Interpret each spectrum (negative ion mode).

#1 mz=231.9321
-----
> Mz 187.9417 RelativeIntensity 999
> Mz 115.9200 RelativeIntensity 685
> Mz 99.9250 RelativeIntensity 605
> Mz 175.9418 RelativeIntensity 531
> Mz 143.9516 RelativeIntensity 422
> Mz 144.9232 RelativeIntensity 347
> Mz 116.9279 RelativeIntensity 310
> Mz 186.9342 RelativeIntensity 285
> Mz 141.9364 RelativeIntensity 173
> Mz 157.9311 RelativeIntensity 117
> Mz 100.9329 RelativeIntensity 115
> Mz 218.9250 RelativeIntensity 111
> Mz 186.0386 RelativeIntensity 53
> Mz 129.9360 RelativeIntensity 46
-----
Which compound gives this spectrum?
Reads as inorganic or metal-containing ion. Estimated probability 0.80. Elutes at 13.1 min. Collision energy 25.

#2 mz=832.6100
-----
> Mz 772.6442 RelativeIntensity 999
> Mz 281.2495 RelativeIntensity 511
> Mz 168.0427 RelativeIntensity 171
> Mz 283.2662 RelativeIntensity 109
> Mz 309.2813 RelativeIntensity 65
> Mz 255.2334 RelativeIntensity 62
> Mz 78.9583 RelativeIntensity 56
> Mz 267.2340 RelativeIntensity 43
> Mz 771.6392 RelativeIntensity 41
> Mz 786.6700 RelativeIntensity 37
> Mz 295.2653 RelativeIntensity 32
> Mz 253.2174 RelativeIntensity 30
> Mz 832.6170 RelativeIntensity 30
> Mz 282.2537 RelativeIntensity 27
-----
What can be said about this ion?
Composition C45H87NO10P-; not identified further. Some main peaks are unassigned, so the spectrum may be mixed. The spectrum may be mixed. Elutes at 13.1 min. Collision energy 25.

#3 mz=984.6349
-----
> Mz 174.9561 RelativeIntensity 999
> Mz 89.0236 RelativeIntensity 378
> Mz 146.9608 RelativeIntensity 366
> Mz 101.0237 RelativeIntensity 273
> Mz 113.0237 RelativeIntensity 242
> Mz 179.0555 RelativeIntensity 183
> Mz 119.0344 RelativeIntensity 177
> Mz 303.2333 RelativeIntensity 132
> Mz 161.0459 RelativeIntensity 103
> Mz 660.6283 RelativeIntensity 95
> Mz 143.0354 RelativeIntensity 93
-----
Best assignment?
Unknown. Elutes at 13.1 min. Collision energy 25.

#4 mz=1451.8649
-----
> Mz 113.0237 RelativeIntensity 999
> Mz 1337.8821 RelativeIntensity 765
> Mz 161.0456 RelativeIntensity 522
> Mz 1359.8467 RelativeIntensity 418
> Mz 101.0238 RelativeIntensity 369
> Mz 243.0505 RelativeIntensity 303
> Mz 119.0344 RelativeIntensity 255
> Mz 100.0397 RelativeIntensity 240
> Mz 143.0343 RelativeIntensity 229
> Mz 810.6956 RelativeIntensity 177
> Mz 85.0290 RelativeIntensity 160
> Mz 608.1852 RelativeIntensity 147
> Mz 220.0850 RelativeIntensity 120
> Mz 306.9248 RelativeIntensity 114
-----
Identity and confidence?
Ion formula probably C70H126F3N2O25-. Likely class: Sphingolipids. Another ion of the same compound would help confirm this. Estimated probability 0.90. Elutes at 13.1 min. Collision energy 25.
Fragment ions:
85.0290 C4H5O2-
100.0397 C4H6NO2-
101.0238 C4H5O3-
119.0344 C4H7O4-
161.0456 C6H9O5-
306.9248 CHF2O16-
1337.8821 C67H126F3NO21-•

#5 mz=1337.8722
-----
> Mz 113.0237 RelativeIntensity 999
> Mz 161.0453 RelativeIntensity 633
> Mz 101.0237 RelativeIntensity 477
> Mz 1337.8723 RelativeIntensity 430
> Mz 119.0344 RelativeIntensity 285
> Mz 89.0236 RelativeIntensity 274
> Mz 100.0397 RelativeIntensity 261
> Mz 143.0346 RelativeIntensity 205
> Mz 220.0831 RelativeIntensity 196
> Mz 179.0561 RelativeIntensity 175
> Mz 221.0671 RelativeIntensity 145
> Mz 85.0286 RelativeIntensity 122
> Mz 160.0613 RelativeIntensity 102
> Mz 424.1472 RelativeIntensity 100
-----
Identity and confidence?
Composition C68H125N2O23-; not identified further. Elutes at 13.1 min. Collision energy 25.

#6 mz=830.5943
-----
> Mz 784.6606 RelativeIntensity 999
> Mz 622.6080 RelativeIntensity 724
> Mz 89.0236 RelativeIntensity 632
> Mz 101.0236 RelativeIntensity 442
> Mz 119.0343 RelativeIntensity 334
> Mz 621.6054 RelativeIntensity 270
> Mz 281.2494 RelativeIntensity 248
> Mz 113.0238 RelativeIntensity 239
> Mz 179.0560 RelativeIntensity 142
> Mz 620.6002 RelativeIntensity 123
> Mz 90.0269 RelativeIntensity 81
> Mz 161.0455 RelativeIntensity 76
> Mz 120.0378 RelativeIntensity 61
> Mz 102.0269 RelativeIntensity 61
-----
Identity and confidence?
Composition C45H85NO10P-; not identified further. This scan alone may not settle the call. The spectrum may be mixed. Elutes at 13.1 min. Collision energy 25.

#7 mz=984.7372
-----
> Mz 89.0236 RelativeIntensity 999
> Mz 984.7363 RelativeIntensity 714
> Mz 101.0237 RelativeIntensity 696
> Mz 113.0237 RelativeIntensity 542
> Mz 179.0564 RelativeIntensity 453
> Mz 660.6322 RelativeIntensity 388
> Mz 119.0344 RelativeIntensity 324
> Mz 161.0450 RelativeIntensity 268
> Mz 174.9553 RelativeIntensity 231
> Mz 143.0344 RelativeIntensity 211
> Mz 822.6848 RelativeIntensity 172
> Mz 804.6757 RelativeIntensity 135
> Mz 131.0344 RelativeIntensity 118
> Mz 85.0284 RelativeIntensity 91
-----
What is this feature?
Composition C55H102NO13-; not identified further. Elutes at 13.2 min. Collision energy 25.

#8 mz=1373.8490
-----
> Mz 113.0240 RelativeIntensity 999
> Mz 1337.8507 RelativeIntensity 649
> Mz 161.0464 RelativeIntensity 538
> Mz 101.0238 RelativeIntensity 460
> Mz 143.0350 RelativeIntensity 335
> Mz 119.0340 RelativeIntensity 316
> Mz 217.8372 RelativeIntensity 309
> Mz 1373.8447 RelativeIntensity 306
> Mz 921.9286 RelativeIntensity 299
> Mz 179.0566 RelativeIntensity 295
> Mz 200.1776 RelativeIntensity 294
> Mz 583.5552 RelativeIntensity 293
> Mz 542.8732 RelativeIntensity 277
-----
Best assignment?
[M+Cl]- of C68H126N2O23; a weak lead is GA1 d20:1/22:0, CCCCCCCCCCCCCCCC=CC(O)C(COC1OC(CO)C(OC2OC(CO)C(OC3OC(CO)C(O)C(OC4OC(CO)C(O)C(O)C4O)C3NC(C)=O)C(O)C2O)C(O)C1O)NC(=O)CCCCCCCCCCCCCCCCCCCCC or something close to it. Likely class: Sphingolipids. Another ion of the same compound would help confirm this. Estimated probability 0.52. Elutes at 13.2 min. Collision energy 25.
Fragment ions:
101.0238 C4H5O3-
113.0240 C5H5O3-
143.0350 C6H7O4-
161.0464 C6H9O5-
179.0566 C6H11O6-
1373.8447 precursor

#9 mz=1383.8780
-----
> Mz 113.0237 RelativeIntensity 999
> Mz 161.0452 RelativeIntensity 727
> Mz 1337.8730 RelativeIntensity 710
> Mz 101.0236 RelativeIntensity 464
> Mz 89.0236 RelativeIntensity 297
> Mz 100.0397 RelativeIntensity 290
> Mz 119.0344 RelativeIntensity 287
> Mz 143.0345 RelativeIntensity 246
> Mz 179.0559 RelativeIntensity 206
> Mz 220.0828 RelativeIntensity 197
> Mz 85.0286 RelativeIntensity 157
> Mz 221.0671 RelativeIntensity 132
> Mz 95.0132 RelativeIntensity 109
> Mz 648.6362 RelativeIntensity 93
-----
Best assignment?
Composition C69H127N2O25-; not identified further. Likely class: Sphingolipids. Estimated probability 0.93. Elutes at 13.2 min. Collision energy 25.
Fragment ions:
95.0132 C5H3O2-
119.0344 C4H7O4-
143.0345 C6H7O4-
161.0452 C6H9O5-
179.0559 C6H11O6-
220.0828 C8H14NO6-
221.0671 C8H13O7-
1337.8730 C68H125N2O23- loss of CH2O2

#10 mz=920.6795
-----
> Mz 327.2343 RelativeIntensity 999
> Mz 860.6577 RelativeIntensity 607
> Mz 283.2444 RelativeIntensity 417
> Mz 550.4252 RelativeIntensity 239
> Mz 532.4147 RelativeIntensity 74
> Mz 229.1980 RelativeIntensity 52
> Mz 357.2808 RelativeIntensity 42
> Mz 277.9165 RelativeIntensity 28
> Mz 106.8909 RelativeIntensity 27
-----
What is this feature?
Probably PC O-44:6, C52H94NO7P, as [M+HCOO]-. Estimated probability 0.81. Elutes at 13.2 min. Collision energy 25.
Fragment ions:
283.2444 C21H31-
327.2343 C22H31O2-
357.2808 C24H37O2-
532.4147 C29H59NO5P-
550.4252 C29H61NO6P-
860.6577 C51H91NO7P- loss of C2H4O2

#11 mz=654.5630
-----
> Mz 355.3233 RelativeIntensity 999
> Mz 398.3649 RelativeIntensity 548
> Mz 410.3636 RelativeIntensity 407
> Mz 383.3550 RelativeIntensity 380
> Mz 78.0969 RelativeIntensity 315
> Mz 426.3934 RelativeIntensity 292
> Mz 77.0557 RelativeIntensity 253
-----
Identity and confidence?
Tentatively the lipid Cer 40:2;O2 (C40H77NO3, [M+Cl]-). Another ion of the same compound would help confirm this. Estimated probability 0.55. Elutes at 13.2 min. Collision energy 25.
Fragment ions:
355.3233 C22H43O3-
383.3550 C24H47O3-
398.3649 C24H48NO3-

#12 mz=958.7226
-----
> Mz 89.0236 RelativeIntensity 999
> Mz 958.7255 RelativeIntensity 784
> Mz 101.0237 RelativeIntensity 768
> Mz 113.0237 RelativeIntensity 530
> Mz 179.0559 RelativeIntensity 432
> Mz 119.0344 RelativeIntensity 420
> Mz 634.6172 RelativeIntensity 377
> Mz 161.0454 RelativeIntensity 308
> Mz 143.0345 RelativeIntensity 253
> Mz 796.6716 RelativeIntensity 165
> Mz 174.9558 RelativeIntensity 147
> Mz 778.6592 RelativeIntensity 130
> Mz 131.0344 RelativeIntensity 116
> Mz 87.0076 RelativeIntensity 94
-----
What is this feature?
Composition C53H100NO13-; not identified further. Elutes at 13.2 min. Collision energy 25.

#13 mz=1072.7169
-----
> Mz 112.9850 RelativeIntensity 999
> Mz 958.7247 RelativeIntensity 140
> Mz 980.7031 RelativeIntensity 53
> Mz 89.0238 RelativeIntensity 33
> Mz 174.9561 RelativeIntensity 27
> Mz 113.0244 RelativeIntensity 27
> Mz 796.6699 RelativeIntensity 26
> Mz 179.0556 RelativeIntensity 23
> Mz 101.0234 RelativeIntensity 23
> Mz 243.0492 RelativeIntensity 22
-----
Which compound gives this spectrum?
Composition C55H103NNaO17-; not identified further. Another ion of the same compound would help confirm this. Elutes at 13.2 min. Collision energy 25.

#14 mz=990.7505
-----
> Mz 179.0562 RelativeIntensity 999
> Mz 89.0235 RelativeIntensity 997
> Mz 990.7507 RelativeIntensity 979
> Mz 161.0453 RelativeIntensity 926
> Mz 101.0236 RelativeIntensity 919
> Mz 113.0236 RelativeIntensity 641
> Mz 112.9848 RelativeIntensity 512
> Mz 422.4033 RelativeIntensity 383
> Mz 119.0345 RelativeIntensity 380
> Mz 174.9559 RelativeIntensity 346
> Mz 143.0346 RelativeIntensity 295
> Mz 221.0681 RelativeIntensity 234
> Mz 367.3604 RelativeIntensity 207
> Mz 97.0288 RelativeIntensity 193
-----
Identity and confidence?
Ion formula probably C54H104NO14-. Another ion of the same compound would help confirm this. Elutes at 13.2 min. Collision energy 25.

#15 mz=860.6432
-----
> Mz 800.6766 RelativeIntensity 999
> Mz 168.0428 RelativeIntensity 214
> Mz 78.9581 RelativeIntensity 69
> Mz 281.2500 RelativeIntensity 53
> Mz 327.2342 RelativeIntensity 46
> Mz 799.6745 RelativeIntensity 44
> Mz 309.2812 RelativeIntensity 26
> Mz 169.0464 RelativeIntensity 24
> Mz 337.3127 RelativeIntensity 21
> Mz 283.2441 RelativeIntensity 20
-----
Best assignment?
Ion formula probably C47H91NO10P-. Some main peaks are unassigned, so the spectrum may be mixed. The spectrum may be mixed. Elutes at 13.2 min. Collision energy 25.

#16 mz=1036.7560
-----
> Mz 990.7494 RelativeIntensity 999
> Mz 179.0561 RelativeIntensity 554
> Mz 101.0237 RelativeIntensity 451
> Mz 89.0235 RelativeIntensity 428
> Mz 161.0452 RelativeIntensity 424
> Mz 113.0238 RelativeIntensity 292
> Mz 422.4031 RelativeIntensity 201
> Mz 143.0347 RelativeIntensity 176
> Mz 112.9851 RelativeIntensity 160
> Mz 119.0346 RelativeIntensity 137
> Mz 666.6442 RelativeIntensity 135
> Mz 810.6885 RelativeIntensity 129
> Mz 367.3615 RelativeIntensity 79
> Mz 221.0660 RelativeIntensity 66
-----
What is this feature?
Ion formula probably C55H106NO16-. Estimated probability 0.71. Elutes at 13.3 min. Collision energy 25.
Fragment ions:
113.0238 C5H5O3-
119.0346 C4H7O4-
143.0347 C6H7O4-
161.0452 C6H9O5-
179.0561 C6H11O6-
666.6442 C42H84NO4-
990.7494 C54H104NO14- loss of CH2O2

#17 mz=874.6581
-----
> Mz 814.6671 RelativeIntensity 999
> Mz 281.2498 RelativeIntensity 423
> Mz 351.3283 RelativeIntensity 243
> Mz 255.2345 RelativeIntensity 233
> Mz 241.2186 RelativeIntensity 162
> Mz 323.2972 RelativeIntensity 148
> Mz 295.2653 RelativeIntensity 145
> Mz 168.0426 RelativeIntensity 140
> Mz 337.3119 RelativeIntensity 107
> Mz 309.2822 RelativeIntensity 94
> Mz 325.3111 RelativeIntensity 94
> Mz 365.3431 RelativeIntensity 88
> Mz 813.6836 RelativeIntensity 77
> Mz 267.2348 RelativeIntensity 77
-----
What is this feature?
Composition C48H93NO10P-; not identified further. Likely class: Glycerophospholipids. Estimated probability 0.98. Elutes at 13.3 min. Collision energy 25.
Fragment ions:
168.0426 C8H8O4-•
241.2186 C15H29O2-
255.2345 C16H31O2-
281.2498 C18H33O2-
295.2653 C19H35O2-
323.2972 C21H39O2-
337.3119 C22H41O2-
351.3283 C23H43O2-
365.3431 C24H45O2-

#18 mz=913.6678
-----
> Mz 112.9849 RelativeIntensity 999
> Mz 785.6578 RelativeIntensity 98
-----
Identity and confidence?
Ion formula probably C48H95N2NaO10P-. Another ion of the same compound would help confirm this. Elutes at 13.3 min. Collision energy 25.

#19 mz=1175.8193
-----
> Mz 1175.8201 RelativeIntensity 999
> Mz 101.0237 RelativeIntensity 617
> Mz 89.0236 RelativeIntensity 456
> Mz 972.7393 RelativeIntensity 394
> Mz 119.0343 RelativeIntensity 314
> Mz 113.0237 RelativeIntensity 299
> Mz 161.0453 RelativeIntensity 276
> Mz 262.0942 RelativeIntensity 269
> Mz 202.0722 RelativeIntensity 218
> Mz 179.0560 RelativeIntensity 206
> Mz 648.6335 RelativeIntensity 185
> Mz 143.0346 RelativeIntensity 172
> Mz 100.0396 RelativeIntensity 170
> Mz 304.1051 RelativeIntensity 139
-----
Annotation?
Composition C62H115N2O18-; not identified further. Elutes at 13.3 min. Collision energy 25.

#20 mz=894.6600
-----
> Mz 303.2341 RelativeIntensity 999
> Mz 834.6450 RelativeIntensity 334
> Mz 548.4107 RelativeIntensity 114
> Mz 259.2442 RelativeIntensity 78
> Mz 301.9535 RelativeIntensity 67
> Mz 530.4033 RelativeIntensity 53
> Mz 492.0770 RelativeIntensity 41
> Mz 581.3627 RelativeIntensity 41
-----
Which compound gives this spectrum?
Tentatively the lipid PC O-42:5 (C50H92NO7P, [M+HCOO]-). Estimated probability 0.52. Elutes at 13.3 min. Collision energy 25.
Fragment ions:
259.2442 C19H31-
303.2341 C20H31O2-
548.4107 C29H59NO6P-
581.3627 C32H54O7P-

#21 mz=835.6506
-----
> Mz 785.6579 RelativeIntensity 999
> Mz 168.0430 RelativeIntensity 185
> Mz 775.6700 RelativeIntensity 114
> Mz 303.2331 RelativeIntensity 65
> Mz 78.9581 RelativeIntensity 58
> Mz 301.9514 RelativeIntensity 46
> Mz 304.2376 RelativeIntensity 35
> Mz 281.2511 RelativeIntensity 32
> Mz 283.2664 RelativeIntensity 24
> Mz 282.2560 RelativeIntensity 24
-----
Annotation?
Ion formula probably C46H93ClN2O6P-. Another ion of the same compound would help confirm this. Elutes at 13.4 min. Collision energy 25.

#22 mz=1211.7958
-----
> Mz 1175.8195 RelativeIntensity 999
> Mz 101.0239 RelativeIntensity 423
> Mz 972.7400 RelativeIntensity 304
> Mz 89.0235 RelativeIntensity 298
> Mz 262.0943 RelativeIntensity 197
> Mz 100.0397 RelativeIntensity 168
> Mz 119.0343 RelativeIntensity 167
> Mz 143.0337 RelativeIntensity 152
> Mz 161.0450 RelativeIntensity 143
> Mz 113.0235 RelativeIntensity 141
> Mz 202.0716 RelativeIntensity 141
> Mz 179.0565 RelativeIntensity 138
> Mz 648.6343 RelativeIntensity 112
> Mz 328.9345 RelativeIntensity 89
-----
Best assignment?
C62H116ClN2O18-; most likely C62H116N2O18 as [M+Cl]-. No structure assigned. Likely class: Sphingolipids. Estimated probability 0.74. Elutes at 13.4 min. Collision energy 25.
Fragment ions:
100.0397 C4H6NO2-
101.0239 C4H5O3-
179.0565 C6H11O6-
262.0943 C10H16NO7-
972.7400 C54H102NO13-
1175.8195 C62H115N2O18- loss of HCl

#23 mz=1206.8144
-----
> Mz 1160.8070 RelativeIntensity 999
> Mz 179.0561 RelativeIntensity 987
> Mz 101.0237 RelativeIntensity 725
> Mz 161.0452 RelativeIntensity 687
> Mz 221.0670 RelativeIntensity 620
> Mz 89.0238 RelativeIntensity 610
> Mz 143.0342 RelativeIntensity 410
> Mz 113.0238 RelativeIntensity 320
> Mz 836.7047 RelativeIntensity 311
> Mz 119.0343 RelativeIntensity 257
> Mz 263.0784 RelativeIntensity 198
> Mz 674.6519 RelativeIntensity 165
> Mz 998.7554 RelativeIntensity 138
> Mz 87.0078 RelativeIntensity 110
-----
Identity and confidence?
Ion formula probably C63H116NO20-. Another ion of the same compound would help confirm this. Estimated probability 0.76. Elutes at 13.4 min. Collision energy 25.
Fragment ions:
89.0238 C3H5O3-
161.0452 C6H9O5-
179.0561 C6H11O6-
221.0670 C8H13O7-
263.0784 C10H15O8-
998.7554 C56H104NO13-
1160.8070 C62H114NO18- loss of CH2O2

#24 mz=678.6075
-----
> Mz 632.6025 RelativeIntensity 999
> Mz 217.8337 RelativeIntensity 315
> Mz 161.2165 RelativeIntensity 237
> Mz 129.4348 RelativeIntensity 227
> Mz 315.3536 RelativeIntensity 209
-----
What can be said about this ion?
Ion formula probably C42H80NO5-. Estimated probability 0.83. Elutes at 13.4 min. Collision energy 25.
Fragment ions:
632.6025 C41H78NO3- loss of CH2O2

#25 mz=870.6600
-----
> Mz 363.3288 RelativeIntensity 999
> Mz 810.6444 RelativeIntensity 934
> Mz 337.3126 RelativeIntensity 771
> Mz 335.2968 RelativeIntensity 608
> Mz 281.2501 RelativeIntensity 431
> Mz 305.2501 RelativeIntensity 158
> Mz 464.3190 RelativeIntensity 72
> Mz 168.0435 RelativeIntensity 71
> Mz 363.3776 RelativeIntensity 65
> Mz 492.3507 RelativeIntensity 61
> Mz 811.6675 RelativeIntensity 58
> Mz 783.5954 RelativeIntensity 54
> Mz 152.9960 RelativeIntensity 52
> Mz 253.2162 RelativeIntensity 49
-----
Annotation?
Tentatively the lipid PC O-40:3 (C48H92NO7P, [M+HCOO]-). This scan alone may not settle the call. Estimated probability 0.52. Elutes at 13.4 min. Collision energy 25.
Fragment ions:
152.9960 C3H6O5P-
168.0435 C4H11NO4P-
281.2501 C18H33O2-
305.2501 C20H33O2-
335.2968 C22H39O2-
337.3126 C22H41O2-
363.3288 C24H43O2-
464.3190 C30H42NO3-

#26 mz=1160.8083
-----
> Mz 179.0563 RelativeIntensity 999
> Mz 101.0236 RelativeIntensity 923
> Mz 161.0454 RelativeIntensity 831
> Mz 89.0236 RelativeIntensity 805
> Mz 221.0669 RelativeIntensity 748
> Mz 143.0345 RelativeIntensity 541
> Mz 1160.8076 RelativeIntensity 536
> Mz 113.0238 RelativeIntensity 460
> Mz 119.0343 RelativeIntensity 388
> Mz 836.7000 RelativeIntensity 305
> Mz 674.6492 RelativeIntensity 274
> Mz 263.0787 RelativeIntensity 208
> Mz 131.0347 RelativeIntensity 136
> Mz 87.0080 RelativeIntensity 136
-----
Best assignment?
[M-H]- of C62H115NO18; a weak lead is iGb3Cer d18:1/26:1, CCCCCCCCC=CCCCCCCCCCCCCCCCC(=O)NC(COC1OC(CO)C(OC2OC(CO)C(O)C(OC3OC(CO)C(O)C(O)C3O)C2O)C(O)C1O)C(O)C=CCCCCCCCCCCCCC or something close to it. Estimated probability 0.51. Elutes at 13.4 min. Collision energy 25.
Fragment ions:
113.0238 C5H5O3-
131.0347 C5H7O4-
143.0345 C6H7O4-
161.0454 C6H9O5-
179.0563 C6H11O6-
221.0669 C8H13O7-
263.0787 C10H15O8-
674.6492 C44H84NO3-
836.7000 C50H94NO8-
1160.8076 precursor

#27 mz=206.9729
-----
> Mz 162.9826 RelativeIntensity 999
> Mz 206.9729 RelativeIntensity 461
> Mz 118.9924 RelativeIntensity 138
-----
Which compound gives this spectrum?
Reads as inorganic or metal-containing ion. Estimated probability 0.80. Elutes at 13.4 min. Collision energy 25.

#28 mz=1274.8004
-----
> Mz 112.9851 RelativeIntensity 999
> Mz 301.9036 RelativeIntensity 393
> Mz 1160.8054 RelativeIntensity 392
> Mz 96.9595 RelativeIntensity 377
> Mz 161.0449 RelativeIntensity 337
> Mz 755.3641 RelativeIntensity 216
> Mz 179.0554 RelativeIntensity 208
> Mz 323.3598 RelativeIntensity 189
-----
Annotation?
Ion formula probably C64H115F3NO20-. Another ion of the same compound would help confirm this. Estimated probability 0.76. Elutes at 13.4 min. Collision energy 25.
Fragment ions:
112.9851 C2F3O2-
179.0554 C10H7F2N-•

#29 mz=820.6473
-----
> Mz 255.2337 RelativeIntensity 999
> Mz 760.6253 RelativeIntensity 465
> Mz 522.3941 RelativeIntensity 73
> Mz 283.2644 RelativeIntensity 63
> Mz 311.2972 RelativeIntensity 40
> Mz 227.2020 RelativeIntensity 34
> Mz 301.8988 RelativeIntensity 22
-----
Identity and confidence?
Tentatively the lipid PC O-36:0 (C44H90NO7P, [M+HCOO]-). Estimated probability 0.62. Elutes at 13.4 min. Collision energy 25.
Fragment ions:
255.2337 C16H31O2-
283.2644 C18H35O2-
522.3941 C27H57NO6P-
760.6253 C43H87NO7P- loss of C2H4O2

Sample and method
Organism or sample type: Homo sapiens
Instrument: ABI Sciex 6600 TripleTOF
Strain: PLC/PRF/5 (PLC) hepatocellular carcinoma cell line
Genotype: circLARP2 knockout
Material: Cultured cells
This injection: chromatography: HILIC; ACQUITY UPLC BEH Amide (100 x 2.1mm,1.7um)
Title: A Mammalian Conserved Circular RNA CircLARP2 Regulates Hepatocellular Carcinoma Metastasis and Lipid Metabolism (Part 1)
